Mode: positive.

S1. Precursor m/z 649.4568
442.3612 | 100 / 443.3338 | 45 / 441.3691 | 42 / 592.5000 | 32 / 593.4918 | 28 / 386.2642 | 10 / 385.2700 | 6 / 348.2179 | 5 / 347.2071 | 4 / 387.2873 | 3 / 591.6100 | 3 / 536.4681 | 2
Tentative composition C42H64O3P+. The selected precursor is its M+2 isotope peak. RT = 3929 s

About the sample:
Organism: Homo sapiens
Acquired on: LTQ Orbitrap Velos
Preparation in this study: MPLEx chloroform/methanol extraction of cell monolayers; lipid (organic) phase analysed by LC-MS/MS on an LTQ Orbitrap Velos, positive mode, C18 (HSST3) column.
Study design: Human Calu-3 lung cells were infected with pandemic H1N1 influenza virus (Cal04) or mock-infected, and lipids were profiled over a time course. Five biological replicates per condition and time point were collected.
Strain: Calu-3
Extract: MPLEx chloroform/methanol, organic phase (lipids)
Time: 7 h
Treatment: pandemic H1N1 influenza virus (Cal04)
Method: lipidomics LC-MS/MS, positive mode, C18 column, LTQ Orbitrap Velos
Material: cultured lung cells, lipid extract
Project: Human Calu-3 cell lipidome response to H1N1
Tags: omics, lipidomics, H7N9
